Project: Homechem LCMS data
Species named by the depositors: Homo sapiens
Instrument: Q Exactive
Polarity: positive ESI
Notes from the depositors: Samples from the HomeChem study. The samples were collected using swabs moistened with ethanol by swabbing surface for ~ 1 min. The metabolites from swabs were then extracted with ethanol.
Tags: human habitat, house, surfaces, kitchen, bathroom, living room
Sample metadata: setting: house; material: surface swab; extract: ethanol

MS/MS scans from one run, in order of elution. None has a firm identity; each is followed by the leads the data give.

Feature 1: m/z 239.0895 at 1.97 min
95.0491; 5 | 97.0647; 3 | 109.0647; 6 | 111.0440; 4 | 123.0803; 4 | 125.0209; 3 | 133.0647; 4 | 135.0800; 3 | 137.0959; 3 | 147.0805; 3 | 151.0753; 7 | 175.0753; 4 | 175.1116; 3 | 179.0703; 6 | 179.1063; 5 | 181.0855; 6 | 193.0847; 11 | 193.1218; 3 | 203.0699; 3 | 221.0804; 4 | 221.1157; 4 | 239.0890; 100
Likely formula C10H16O5 ([M+Na]+, ion C10H16NaO5+). A better scan would help confirm this.
Fragment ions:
239.0890: C10H16NaO5+ (precursor)
181.0855: C10H13O3+ (H3NaO2 lost)
179.0703: C10H11O3+ (H5NaO2 lost)
151.0753: C9H11O2+ (CH5NaO3 lost)
147.0805: C10H11O+ (H5NaO4 lost)
137.0959: C9H13O+ (CH3NaO4 lost)
135.0800: C9H11O+ (CH5NaO4 lost)
133.0647: C9H9O+ (CH7NaO4 lost)
125.0209: C4H6NaO3+ (C6H10O2 lost)
111.0440: C6H7O2+ (C4H9NaO3 lost)
109.0647: C7H9O+ (C3H7NaO4 lost)
97.0647: C6H9O+ (C4H7NaO4 lost)
95.0491: C6H7O+ (C4H9NaO4 lost)

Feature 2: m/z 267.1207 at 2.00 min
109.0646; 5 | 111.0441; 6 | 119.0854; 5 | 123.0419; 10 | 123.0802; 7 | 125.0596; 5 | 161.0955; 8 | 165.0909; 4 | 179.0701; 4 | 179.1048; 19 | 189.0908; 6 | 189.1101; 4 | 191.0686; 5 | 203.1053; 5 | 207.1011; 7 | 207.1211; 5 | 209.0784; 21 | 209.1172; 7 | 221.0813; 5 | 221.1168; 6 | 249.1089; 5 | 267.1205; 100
Ion formula probably C12H20NaO5+.
Fragment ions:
267.1205: C12H20NaO5+ (precursor)
249.1089: C12H18NaO4+ (H2O lost)
209.1172: C12H17O3+ (H3NaO2 lost)
209.0784: C9H14NaO4+ (C3H6O lost)
207.1011: C12H15O3+ (H5NaO2 lost)
191.0686: C9H12NaO3+ (C3H8O2 lost)
189.0908: C12H13O2+ (H7NaO3 lost)
179.1048: C9H16NaO2+ (C3H4O3 lost)
179.0701: C10H11O3+ (C2H9NaO2 lost)
165.0909: C10H13O2+ (C2H7NaO3 lost)
161.0955: C11H13O+ (CH7NaO4 lost)
125.0596: C7H9O2+ (C5H11NaO3 lost)
123.0419: C5H8NaO2+ (C7H12O3 lost)
119.0854: C9H11+ (C3H9NaO5 lost)
111.0441: C6H7O2+ (C6H13NaO3 lost)
109.0646: C7H9O+ (C5H11NaO4 lost)

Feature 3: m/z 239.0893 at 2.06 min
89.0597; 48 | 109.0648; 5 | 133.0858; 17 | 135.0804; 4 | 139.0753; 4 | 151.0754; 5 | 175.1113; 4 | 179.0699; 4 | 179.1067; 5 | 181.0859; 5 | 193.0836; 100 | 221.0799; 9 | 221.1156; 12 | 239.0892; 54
Likely formula C10H16O5 ([M+Na]+, ion C10H16NaO5+).
Fragment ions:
239.0892: C10H16NaO5+ (precursor)
193.0836: C9H14NaO3+ (CH2O2 lost)
181.0859: C10H13O3+ (H3NaO2 lost)
179.0699: C10H11O3+ (H5NaO2 lost)
151.0754: C9H11O2+ (CH5NaO3 lost)
139.0753: C8H11O2+ (C2H5NaO3 lost)
135.0804: C9H11O+ (CH5NaO4 lost)
133.0858: C6H13O3+ (C4H3NaO2 lost)
109.0648: C7H9O+ (C3H7NaO4 lost)
89.0597: C4H9O2+ (C6H7NaO3 lost)

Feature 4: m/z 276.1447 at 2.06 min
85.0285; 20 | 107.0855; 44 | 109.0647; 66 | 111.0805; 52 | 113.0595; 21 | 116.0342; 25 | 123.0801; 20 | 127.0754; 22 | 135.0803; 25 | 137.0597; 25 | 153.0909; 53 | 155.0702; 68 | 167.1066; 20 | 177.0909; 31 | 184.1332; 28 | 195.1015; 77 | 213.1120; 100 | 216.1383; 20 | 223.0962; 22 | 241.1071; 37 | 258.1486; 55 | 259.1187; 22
Ion formula probably C12H22NO6+.
Fragment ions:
241.1071: C12H17O5+ (H2O + NH3 lost)
223.0962: C12H15O4+ (2 H2O + NH3 lost)
213.1120: C11H17O4+ (CH5NO2 lost)
195.1015: C11H15O3+ (CH7NO3 lost)
184.1332: C10H18NO2+ (C2H4O4 lost)
177.0909: C11H13O2+ (CH9NO4 lost)
167.1066: C10H15O2+ (C2H7NO4 lost)
155.0702: C8H11O3+ (C4H11NO3 lost)
153.0909: C9H13O2+ (C3H9NO4 lost)
137.0597: C8H9O2+ (C4H13NO4 lost)
135.0803: C9H11O+ (C3H11NO5 lost)
127.0754: C7H11O2+ (C5H11NO4 lost)
116.0342: C4H6NO3+ (C8H16O3 lost)
113.0595: C6H9O2+ (C6H13NO4 lost)
111.0805: C7H11O+ (C5H11NO5 lost)
109.0647: C7H9O+ (C5H13NO5 lost)
107.0855: C8H11+ (C4H11NO6 lost)
85.0285: C4H5O2+ (C8H17NO4 lost)

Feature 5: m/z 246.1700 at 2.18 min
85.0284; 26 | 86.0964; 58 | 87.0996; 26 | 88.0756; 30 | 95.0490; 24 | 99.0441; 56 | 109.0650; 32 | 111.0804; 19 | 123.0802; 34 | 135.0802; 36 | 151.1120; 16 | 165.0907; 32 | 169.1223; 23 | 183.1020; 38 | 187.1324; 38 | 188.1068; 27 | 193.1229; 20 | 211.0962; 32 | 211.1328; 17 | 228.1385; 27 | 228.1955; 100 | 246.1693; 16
Ion formula probably C12H24NO4+.
Fragment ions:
246.1693: C12H24NO4+ (precursor)
211.1328: C12H19O3+ (H2O + NH3 lost)
193.1229: C12H17O2+ (2 H2O + NH3 lost)
187.1324: C10H19O3+ (C2H5NO lost)
183.1020: C10H15O3+ (C2H9NO lost)
169.1223: C10H17O2+ (C2H7NO2 lost)
165.0907: C10H13O2+ (C2H11NO2 lost)
151.1120: C10H15O+ (C2H9NO3 lost)
135.0802: C9H11O+ (C3H13NO3 lost)
111.0804: C7H11O+ (C5H13NO3 lost)
109.0650: C7H9O+ (C5H15NO3 lost)
99.0441: C5H7O2+ (C7H17NO2 lost)
95.0490: C6H7O+ (C6H17NO3 lost)
88.0756: C4H10NO+ (C8H14O3 lost)
86.0964: C5H12N+ (C7H12O4 lost)
85.0284: C4H5O2+ (C8H19NO2 lost)

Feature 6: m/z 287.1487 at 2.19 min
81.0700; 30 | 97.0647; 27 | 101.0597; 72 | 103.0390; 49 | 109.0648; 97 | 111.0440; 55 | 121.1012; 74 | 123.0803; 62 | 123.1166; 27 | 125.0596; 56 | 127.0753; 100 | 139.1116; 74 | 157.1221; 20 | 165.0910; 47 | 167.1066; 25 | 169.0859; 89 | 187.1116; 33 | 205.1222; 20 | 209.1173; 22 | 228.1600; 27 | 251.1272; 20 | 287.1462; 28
Likely formula C14H22O6 ([M+H]+, ion C14H23O6+).
Fragment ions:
287.1462: C14H23O6+ (precursor)
251.1272: C14H19O4+ (2 H2O lost)
209.1173: C12H17O3+ (C2H6O3 lost)
205.1222: C13H17O2+ (CH6O4 lost)
187.1116: C13H15O+ (CH8O5 lost)
169.0859: C9H13O3+ (C5H10O3 lost)
167.1066: C10H15O2+ (C4H8O4 lost)
165.0910: C10H13O2+ (C4H10O4 lost)
157.1221: C9H17O2+ (C5H6O4 lost)
139.1116: C9H15O+ (C5H8O5 lost)
127.0753: C7H11O2+ (C7H12O4 lost)
125.0596: C7H9O2+ (C7H14O4 lost)
123.1166: C9H15+ (C5H8O6 lost)
111.0440: C6H7O2+ (C8H16O4 lost)
109.0648: C7H9O+ (C7H14O5 lost)
103.0390: C4H7O3+ (C10H16O3 lost)
101.0597: C5H9O2+ (C9H14O4 lost)
97.0647: C6H9O+ (C8H14O5 lost)
81.0700: C6H9+

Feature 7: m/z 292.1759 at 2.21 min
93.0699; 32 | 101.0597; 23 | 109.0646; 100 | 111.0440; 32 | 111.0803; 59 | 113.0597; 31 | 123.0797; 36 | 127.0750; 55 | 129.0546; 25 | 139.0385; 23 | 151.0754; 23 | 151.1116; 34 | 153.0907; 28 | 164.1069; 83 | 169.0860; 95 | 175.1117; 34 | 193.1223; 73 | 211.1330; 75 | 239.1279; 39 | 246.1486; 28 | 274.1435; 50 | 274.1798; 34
Ion formula probably C13H26NO6+. This ion alone may not settle the call.
Fragment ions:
239.1279: C13H19O4+ (2 H2O + NH3 lost)
211.1330: C12H19O3+ (CH7NO3 lost)
193.1223: C12H17O2+ (CH9NO4 lost)
175.1117: C12H15O+ (CH11NO5 lost)
164.1069: C10H14NO+ (C3H12O5 lost)
153.0907: C9H13O2+ (C4H13NO4 lost)
151.1116: C10H15O+ (C3H11NO5 lost)
151.0754: C9H11O2+ (C4H15NO4 lost)
139.0385: C7H7O3+ (C6H19NO3 lost)
129.0546: C6H9O3+ (C7H17NO3 lost)
127.0750: C7H11O2+ (C6H15NO4 lost)
113.0597: C6H9O2+ (C7H17NO4 lost)
111.0803: C7H11O+ (C6H15NO5 lost)
111.0440: C6H7O2+ (C7H19NO4 lost)
109.0646: C7H9O+ (C6H17NO5 lost)
101.0597: C5H9O2+ (C8H17NO4 lost)
93.0699: C7H9+ (C6H17NO6 lost)

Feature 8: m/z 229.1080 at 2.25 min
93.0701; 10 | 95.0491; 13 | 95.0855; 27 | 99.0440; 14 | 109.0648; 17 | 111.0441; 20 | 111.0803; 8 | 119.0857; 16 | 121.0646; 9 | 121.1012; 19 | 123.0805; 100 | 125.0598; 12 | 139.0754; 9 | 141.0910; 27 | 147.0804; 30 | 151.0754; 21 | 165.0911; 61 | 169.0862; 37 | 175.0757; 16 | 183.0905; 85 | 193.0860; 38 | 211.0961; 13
Likely formula C11H16O5 ([M+H]+, ion C11H17O5+).
Fragment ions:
211.0961: C11H15O4+ (H2O lost)
193.0860: C11H13O3+ (2 H2O lost)
175.0757: C11H11O2+ (3 H2O lost)
169.0862: C9H13O3+ (C2H4O2 lost)
165.0911: C10H13O2+ (CH2O2 + H2O lost)
151.0754: C9H11O2+ (C2H6O3 lost)
147.0804: C10H11O+ (CH6O4 lost)
141.0910: C8H13O2+ (C3H4O3 lost)
139.0754: C8H11O2+ (C3H6O3 lost)
125.0598: C7H9O2+ (C4H8O3 lost)
121.0646: C8H9O+ (C3H8O4 lost)
119.0857: C9H11+ (C2H6O5 lost)
111.0803: C7H11O+ (C4H6O4 lost)
111.0441: C6H7O2+ (C5H10O3 lost)
109.0648: C7H9O+ (C4H8O4 lost)
99.0440: C5H7O2+ (C6H10O3 lost)
95.0855: C7H11+ (C4H6O5 lost)
95.0491: C6H7O+ (C5H10O4 lost)
93.0701: C7H9+ (C4H8O5 lost)

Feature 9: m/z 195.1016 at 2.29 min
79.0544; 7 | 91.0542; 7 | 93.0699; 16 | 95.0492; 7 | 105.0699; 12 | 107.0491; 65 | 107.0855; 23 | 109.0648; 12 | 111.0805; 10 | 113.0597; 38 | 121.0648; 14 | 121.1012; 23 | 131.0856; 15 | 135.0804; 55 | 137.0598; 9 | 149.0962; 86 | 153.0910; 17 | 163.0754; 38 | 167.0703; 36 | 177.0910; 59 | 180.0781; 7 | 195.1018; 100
Ion formula C11H15O3+; adduct and structure open. A better scan would help confirm this.
Fragment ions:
195.1018: C11H15O3+ (precursor)
177.0910: C11H13O2+ (H2O lost)
167.0703: C9H11O3+ (C2H4 lost)
163.0754: C10H11O2+ (CH4O lost)
153.0910: C9H13O2+ (C2H2O lost)
149.0962: C10H13O+ (CH2O2 lost)
137.0598: C8H9O2+ (C3H6O lost)
135.0804: C9H11O+ (C2H4O2 lost)
131.0856: C10H11+ (CH2O2 + H2O lost)
121.0648: C8H9O+ (C3H6O2 lost)
113.0597: C6H9O2+ (C5H6O lost)
111.0805: C7H11O+ (C4H4O2 lost)
109.0648: C7H9O+ (C4H6O2 lost)
107.0855: C8H11+ (C3H4O3 lost)
107.0491: C7H7O+ (C4H8O2 lost)
105.0699: C8H9+ (C3H6O3 lost)
95.0492: C6H7O+ (C5H8O2 lost)
93.0699: C7H9+ (C4H6O3 lost)
91.0542: C7H7+ (C4H8O3 lost)
79.0544: C6H7+ (C5H8O3 lost)

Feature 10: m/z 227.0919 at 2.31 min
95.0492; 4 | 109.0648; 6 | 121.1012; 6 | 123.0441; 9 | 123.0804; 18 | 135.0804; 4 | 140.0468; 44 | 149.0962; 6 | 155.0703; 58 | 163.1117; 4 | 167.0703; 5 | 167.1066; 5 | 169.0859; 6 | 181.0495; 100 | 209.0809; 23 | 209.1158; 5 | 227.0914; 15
Tentatively COc1cc(C(=O)CCO)cc(OC)c1O or a related isomer (C11H14O5, [M+H]+). Class: Organooxygen compounds.
Structure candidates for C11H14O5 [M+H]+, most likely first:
COc1cc(C(=O)CCO)cc(OC)c1O 0.40
not listed 0.60
Fragment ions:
227.0914: C11H15O5+ (precursor)
209.0809: C11H13O4+ (H2O lost)
181.0495: C9H9O4+ (C2H6O lost)
169.0859: C9H13O3+ (C2H2O2 lost)
167.0703: C9H11O3+ (C2H4O2 lost)
155.0703: C8H11O3+ (C3H4O2 lost)
149.0962: C10H13O+ (CH2O4 lost)
140.0468: C7H8O3+•
135.0804: C9H11O+ (C2H4O4 lost)
123.0441: C7H7O2+ (C4H8O3 lost)
109.0648: C7H9O+ (C4H6O4 lost)
95.0492: C6H7O+ (C5H8O4 lost)

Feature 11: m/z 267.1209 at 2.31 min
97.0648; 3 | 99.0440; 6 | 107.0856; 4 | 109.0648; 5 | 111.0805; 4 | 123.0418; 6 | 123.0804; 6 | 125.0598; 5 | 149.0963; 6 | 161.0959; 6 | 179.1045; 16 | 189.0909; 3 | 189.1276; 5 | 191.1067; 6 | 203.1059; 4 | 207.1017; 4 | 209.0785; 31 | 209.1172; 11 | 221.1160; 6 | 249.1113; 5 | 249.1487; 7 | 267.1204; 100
Likely formula C12H20O5 ([M+Na]+, ion C12H20NaO5+). A better scan would help confirm this.
Fragment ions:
267.1204: C12H20NaO5+ (precursor)
209.1172: C12H17O3+ (H3NaO2 lost)
209.0785: C9H14NaO4+ (C3H6O lost)
207.1017: C12H15O3+ (H5NaO2 lost)
191.1067: C12H15O2+ (H5NaO3 lost)
189.0909: C12H13O2+ (H7NaO3 lost)
179.1045: C9H16NaO2+ (C3H4O3 lost)
161.0959: C11H13O+ (CH7NaO4 lost)
149.0963: C10H13O+ (C2H7NaO4 lost)
125.0598: C7H9O2+ (C5H11NaO3 lost)
123.0418: C5H8NaO2+ (C7H12O3 lost)
111.0805: C7H11O+ (C5H9NaO4 lost)
109.0648: C7H9O+ (C5H11NaO4 lost)
107.0856: C8H11+ (C4H9NaO5 lost)
99.0440: C5H7O2+ (C7H13NaO3 lost)
97.0648: C6H9O+ (C6H11NaO4 lost)

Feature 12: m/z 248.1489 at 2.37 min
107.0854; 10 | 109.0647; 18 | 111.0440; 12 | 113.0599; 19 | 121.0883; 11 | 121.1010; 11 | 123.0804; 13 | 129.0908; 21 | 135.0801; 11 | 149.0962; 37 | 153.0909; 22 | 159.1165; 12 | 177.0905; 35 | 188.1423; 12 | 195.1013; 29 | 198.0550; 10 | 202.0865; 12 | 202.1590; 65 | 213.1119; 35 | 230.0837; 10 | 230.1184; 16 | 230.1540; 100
Ion formula probably C11H22NO5+. A better scan would help confirm this.
Fragment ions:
213.1119: C11H17O4+ (H2O + NH3 lost)
195.1013: C11H15O3+ (2 H2O + NH3 lost)
177.0905: C11H13O2+ (H9NO3 lost)
153.0909: C9H13O2+ (C2H9NO3 lost)
149.0962: C10H13O+ (CH9NO4 lost)
135.0801: C9H11O+ (C2H11NO4 lost)
129.0908: C7H13O2+ (C4H9NO3 lost)
113.0599: C6H9O2+ (C5H13NO3 lost)
111.0440: C6H7O2+ (C5H15NO3 lost)
109.0647: C7H9O+ (C4H13NO4 lost)
107.0854: C8H11+ (C3H11NO5 lost)

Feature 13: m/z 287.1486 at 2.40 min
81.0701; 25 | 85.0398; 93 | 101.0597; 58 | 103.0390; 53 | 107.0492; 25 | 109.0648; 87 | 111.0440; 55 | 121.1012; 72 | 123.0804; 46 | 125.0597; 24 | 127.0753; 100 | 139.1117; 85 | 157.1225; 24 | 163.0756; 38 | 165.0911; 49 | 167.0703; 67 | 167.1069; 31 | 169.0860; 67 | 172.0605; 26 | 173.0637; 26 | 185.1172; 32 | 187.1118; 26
Likely formula C14H22O6 ([M+H]+, ion C14H23O6+).
Fragment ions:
187.1118: C13H15O+ (CH8O5 lost)
185.1172: C10H17O3+ (C4H6O3 lost)
169.0860: C9H13O3+ (C5H10O3 lost)
167.1069: C10H15O2+ (C4H8O4 lost)
167.0703: C9H11O3+ (C5H12O3 lost)
165.0911: C10H13O2+ (C4H10O4 lost)
157.1225: C9H17O2+ (C5H6O4 lost)
139.1117: C9H15O+ (C5H8O5 lost)
127.0753: C7H11O2+ (C7H12O4 lost)
125.0597: C7H9O2+ (C7H14O4 lost)
111.0440: C6H7O2+ (C8H16O4 lost)
109.0648: C7H9O+ (C7H14O5 lost)
107.0492: C7H7O+ (C7H16O5 lost)
103.0390: C4H7O3+ (C10H16O3 lost)
101.0597: C5H9O2+ (C9H14O4 lost)
81.0701: C6H9+

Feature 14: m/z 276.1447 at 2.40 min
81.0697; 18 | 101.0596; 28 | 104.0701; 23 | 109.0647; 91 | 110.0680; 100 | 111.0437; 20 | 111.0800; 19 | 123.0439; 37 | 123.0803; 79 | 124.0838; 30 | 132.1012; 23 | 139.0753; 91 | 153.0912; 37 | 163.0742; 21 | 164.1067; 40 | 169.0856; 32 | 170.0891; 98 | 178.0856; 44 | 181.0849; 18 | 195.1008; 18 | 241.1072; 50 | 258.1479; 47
Ion formula C12H22NO6+; adduct and structure open.
Fragment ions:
241.1072: C12H17O5+ (H2O + NH3 lost)
195.1008: C11H15O3+ (CH7NO3 lost)
181.0849: C10H13O3+ (C2H9NO3 lost)
178.0856: C10H12NO2+ (C2H10O4 lost)
169.0856: C9H13O3+ (C3H9NO3 lost)
164.1067: C10H14NO+ (C2H8O5 lost)
153.0912: C9H13O2+ (C3H9NO4 lost)
139.0753: C8H11O2+ (C4H11NO4 lost)
123.0439: C7H7O2+ (C5H15NO4 lost)
111.0800: C7H11O+ (C5H11NO5 lost)
111.0437: C6H7O2+ (C6H15NO4 lost)
109.0647: C7H9O+ (C5H13NO5 lost)
101.0596: C5H9O2+ (C7H13NO4 lost)
81.0697: C6H9+ (C6H13NO6 lost)

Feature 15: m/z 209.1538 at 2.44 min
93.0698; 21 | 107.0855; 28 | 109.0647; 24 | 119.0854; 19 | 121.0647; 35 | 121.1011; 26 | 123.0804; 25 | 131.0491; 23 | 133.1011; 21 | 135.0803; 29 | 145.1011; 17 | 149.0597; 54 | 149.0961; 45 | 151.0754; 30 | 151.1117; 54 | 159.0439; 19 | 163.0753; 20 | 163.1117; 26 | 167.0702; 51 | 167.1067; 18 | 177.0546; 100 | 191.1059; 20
Ion formula C13H21O2+; adduct and structure open.
Fragment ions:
167.1067: C10H15O2+ (C3H6 lost)
163.1117: C11H15O+ (C2H6O lost)
151.1117: C10H15O+ (C3H6O lost)
151.0754: C9H11O2+ (C4H10 lost)
149.0961: C10H13O+ (C3H8O lost)
145.1011: C11H13+ (C2H8O2 lost)
135.0803: C9H11O+ (C4H10O lost)
133.1011: C10H13+ (C3H8O2 lost)
121.0647: C8H9O+ (C5H12O lost)
119.0854: C9H11+ (C4H10O2 lost)
109.0647: C7H9O+ (C6H12O lost)
107.0855: C8H11+ (C5H10O2 lost)
93.0698: C7H9+ (C6H12O2 lost)

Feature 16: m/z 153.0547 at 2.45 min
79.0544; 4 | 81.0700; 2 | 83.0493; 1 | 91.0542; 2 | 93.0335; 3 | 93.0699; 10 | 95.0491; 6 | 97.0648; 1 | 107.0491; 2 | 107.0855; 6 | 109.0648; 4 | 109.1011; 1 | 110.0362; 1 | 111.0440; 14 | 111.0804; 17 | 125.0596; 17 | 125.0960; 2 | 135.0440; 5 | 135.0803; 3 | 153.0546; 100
Ion formula C8H9O3+; adduct and structure open.
Fragment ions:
153.0546: C8H9O3+ (precursor)
135.0440: C8H7O2+ (H2O lost)
125.0596: C7H9O2+ (CO lost)
111.0440: C6H7O2+ (C2H2O lost)
109.0648: C7H9O+ (CO2 lost)
107.0491: C7H7O+ (CH2O2 lost)
97.0648: C6H9O+ (C2O2 lost)
95.0491: C6H7O+ (C2H2O2 lost)
93.0335: C6H5O+ (C2H4O2 lost)
91.0542: C7H7+ (CH2O3 lost)
83.0493: C5H7O+ (C3H2O2 lost)
81.0700: C6H9+ (C2O3 lost)
79.0544: C6H7+ (C2H2O3 lost)

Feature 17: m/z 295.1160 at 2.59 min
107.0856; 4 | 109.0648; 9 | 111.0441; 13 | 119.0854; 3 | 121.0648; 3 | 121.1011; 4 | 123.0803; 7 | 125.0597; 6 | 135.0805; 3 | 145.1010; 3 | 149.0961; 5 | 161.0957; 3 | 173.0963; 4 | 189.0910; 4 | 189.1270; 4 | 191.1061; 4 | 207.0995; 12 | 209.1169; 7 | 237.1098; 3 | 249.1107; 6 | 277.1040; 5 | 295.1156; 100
Ion formula probably C13H20NaO6+. This ion alone may not settle the call.
Fragment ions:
295.1156: C13H20NaO6+ (precursor)
277.1040: C13H18NaO5+ (H2O lost)
237.1098: C11H18NaO4+ (C2H2O2 lost)
209.1169: C12H17O3+ (CH3NaO3 lost)
207.0995: C10H16NaO3+ (C3H4O3 lost)
191.1061: C12H15O2+ (CH5NaO4 lost)
189.0910: C12H13O2+ (CH7NaO4 lost)
173.0963: C12H13O+ (CH7NaO5 lost)
161.0957: C11H13O+ (C2H7NaO5 lost)
149.0961: C10H13O+ (C3H7NaO5 lost)
145.1010: C11H13+ (C2H7NaO6 lost)
135.0805: C9H11O+ (C4H9NaO5 lost)
125.0597: C7H9O2+ (C6H11NaO4 lost)
121.0648: C8H9O+ (C5H11NaO5 lost)
119.0854: C9H11+ (C4H9NaO6 lost)
111.0441: C6H7O2+ (C7H13NaO4 lost)
109.0648: C7H9O+ (C6H11NaO5 lost)
107.0856: C8H11+ (C5H9NaO6 lost)

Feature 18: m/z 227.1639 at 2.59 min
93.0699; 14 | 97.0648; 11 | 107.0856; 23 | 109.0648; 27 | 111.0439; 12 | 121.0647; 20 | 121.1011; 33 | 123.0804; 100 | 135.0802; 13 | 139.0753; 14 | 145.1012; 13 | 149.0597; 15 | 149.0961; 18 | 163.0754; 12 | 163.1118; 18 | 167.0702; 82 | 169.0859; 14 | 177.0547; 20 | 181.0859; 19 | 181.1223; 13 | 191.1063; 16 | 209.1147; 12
Likely formula C13H22O3 ([M+H]+, ion C13H23O3+). A better scan would help confirm this.
Fragment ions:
181.1223: C11H17O2+ (C2H6O lost)
169.0859: C9H13O3+ (C4H10 lost)
163.1118: C11H15O+ (C2H8O2 lost)
149.0961: C10H13O+ (C3H10O2 lost)
145.1012: C11H13+ (C2H10O3 lost)
139.0753: C8H11O2+ (C5H12O lost)
121.0647: C8H9O+ (C5H14O2 lost)
111.0439: C6H7O2+ (C7H16O lost)
109.0648: C7H9O+ (C6H14O2 lost)
107.0856: C8H11+ (C5H12O3 lost)
97.0648: C6H9O+ (C7H14O2 lost)
93.0699: C7H9+ (C6H14O3 lost)

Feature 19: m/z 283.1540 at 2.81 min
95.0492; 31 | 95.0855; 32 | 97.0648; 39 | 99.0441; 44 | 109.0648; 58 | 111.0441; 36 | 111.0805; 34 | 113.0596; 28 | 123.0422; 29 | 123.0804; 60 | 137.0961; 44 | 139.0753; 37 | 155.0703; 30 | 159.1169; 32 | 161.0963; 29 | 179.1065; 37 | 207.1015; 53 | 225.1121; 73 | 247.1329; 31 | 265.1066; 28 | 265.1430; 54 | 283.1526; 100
Ion formula C15H23O5+; adduct and structure open. A better scan would help confirm this.
Structure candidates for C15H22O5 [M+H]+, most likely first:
artemisinin, CC1CCC2C(C)C(=O)OC3OC4(C)CCC1C32OO4 0.40
CC1CCC2CC(=O)OC3(C)OC4(C)CCC1C23OO4 0.10
CC1COC2OC3(C)CCC4C(C)C(=O)CC1C24OO3 0.09
CCC1C(=O)OC2OC3(C)CCC4CCCC1C42OO3 0.08
2,5,8,11,14-Pentadecanepentone, CC(=O)CCC(=O)CCC(=O)CCC(=O)CCC(C)=O 0.03
not listed 0.30
Fragment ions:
283.1526: C15H23O5+ (precursor)
265.1430: C15H21O4+ (H2O lost)
247.1329: C15H19O3+ (2 H2O lost)
225.1121: C12H17O4+ (C3H6O lost)
207.1015: C12H15O3+ (C3H8O2 lost)
179.1065: C11H15O2+ (C4H8O3 lost)
161.0963: C11H13O+ (C4H10O4 lost)
159.1169: C12H15+ (C3H8O5 lost)
155.0703: C8H11O3+ (C7H12O2 lost)
139.0753: C8H11O2+ (C7H12O3 lost)
137.0961: C9H13O+ (C6H10O4 lost)
113.0596: C6H9O2+ (C9H14O3 lost)
111.0805: C7H11O+ (C8H12O4 lost)
111.0441: C6H7O2+ (C9H16O3 lost)
109.0648: C7H9O+ (C8H14O4 lost)
99.0441: C5H7O2+ (C10H16O3 lost)
97.0648: C6H9O+ (C9H14O4 lost)
95.0855: C7H11+ (C8H12O5 lost)
95.0492: C6H7O+ (C9H16O4 lost)

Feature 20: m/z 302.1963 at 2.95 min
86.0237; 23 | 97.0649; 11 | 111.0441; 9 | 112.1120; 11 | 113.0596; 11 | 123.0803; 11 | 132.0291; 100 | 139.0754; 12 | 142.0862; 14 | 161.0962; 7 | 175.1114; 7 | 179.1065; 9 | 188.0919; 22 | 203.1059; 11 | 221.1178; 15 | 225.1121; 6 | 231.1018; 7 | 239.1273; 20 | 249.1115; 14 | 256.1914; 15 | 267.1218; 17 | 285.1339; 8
Likely formula C15H27NO5 ([M+H]+, ion C15H28NO5+).
Fragment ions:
256.1914: C14H26NO3+ (CH2O2 lost)
239.1273: C13H19O4+ (C2H9NO lost)
225.1121: C12H17O4+ (C3H11NO lost)
221.1178: C13H17O3+ (C2H11NO2 lost)
203.1059: C13H15O2+ (C2H13NO3 lost)
188.0919: C8H14NO4+ (C7H14O lost)
175.1114: C12H15O+ (C3H13NO4 lost)
161.0962: C11H13O+ (C4H15NO4 lost)
142.0862: C7H12NO2+ (C8H16O3 lost)
139.0754: C8H11O2+ (C7H17NO3 lost)
132.0291: C4H6NO4+ (C11H22O lost)
113.0596: C6H9O2+ (C9H19NO3 lost)
112.1120: C7H14N+ (C8H14O5 lost)
111.0441: C6H7O2+ (C9H21NO3 lost)
97.0649: C6H9O+
86.0237: C3H4NO2+

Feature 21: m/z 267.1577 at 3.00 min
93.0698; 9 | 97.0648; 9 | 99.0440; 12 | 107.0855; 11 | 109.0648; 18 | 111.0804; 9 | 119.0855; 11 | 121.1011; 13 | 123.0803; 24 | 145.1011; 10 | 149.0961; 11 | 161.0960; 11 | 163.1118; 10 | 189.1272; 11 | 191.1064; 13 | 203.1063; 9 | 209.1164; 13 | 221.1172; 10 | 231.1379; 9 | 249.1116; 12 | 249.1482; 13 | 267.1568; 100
Mass differences fit H2O to 249.1482. Fragments with one fitting formula: 163.1118 C11H15O+, 149.0961 C10H13O+, 145.1011 C11H13+, 119.0855 C9H11+, 111.0804 C7H11O+, 109.0648 C7H9O+, 107.0855 C8H11+, 99.0440 C5H7O2+, 97.0648 C6H9O+, 93.0698 C7H9+.

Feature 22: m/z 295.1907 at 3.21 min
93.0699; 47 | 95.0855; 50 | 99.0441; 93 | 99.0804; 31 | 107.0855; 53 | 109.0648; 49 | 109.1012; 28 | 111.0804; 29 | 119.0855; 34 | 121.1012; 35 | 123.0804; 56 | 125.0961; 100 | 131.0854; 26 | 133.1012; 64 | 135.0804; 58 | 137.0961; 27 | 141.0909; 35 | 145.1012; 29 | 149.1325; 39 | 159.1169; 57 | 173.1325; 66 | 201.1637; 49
Likely formula C17H26O4 ([M+H]+, ion C17H27O4+).
Fragment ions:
201.1637: C15H21+ (C2H6O4 lost)
173.1325: C13H17+ (C4H10O4 lost)
159.1169: C12H15+ (C5H12O4 lost)
149.1325: C11H17+ (C6H10O4 lost)
145.1012: C11H13+ (C6H14O4 lost)
141.0909: C8H13O2+ (C9H14O2 lost)
137.0961: C9H13O+ (C8H14O3 lost)
135.0804: C9H11O+ (C8H16O3 lost)
133.1012: C10H13+ (C7H14O4 lost)
131.0854: C10H11+ (C7H16O4 lost)
125.0961: C8H13O+ (C9H14O3 lost)
119.0855: C9H11+ (C8H16O4 lost)
111.0804: C7H11O+ (C10H16O3 lost)
109.1012: C8H13+ (C9H14O4 lost)
109.0648: C7H9O+ (C10H18O3 lost)
107.0855: C8H11+ (C9H16O4 lost)
99.0804: C6H11O+ (C11H16O3 lost)
99.0441: C5H7O2+ (C12H20O2 lost)
95.0855: C7H11+
93.0699: C7H9+
